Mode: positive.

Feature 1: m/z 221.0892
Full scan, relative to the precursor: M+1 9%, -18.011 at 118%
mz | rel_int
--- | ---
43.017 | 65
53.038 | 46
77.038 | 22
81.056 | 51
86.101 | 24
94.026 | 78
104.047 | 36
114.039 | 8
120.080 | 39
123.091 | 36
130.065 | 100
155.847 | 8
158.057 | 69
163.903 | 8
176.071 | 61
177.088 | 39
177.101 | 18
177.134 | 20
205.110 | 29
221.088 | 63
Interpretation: Mass differences fit CO2 to 177.101. By mass alone: 43.017 C2H3O+. Elutes at 6.8 min. Energy setting: 20.

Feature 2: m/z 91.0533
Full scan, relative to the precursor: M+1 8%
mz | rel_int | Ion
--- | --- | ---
41.038 | 7 | C3H5+ loss of C4H2
42.042 | 4 | 
50.015 | 4 | 
51.022 | 20 | C4H3+ loss of C3H4
51.030 | 8 | 
52.017 | 5 | 
53.002 | 9 | 
61.005 | 4 | 
63.021 | 4 | 
65.038 | 100 | C5H5+ loss of C2H2
91.053 | 18 | C7H7+ precursor
Interpretation: The ion is C7H7+. A better scan would help confirm this. Elutes at 6.9 min. Energy setting: 20.

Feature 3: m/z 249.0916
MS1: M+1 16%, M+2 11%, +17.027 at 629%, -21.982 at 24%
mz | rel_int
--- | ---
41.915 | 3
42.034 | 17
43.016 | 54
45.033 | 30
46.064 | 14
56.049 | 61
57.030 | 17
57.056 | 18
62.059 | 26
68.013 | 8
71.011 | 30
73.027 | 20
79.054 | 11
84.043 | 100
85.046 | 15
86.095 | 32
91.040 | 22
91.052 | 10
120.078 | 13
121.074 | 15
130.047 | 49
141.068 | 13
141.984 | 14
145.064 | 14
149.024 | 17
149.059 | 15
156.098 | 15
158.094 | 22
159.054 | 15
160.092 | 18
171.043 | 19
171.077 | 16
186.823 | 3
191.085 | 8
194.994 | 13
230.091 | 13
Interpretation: [M+H-H2O]+ of C13H15NO5; a weak lead is N-Phenylacetylglutamic acid, O=C(O)CCC(NC(=O)Cc1ccccc1)C(=O)O or something close to it. Likely class: Carboxylic acids and derivatives. The selected precursor is its M+1 isotope peak. Elutes at 6.9 min. Energy setting: 20.

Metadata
Species: Homo sapiens
Acquired on: Bruker TIMS tof MS
Material: urine
Extract: untreated raw urine
This injection: factor: Metabolite peak Area; chromatography: Reversed phase; Bruker Intensity Solo 1.8 C18-2 (2.1 × 100 mm 1.8 μm 90 Å); sample source: Urine
Dataset: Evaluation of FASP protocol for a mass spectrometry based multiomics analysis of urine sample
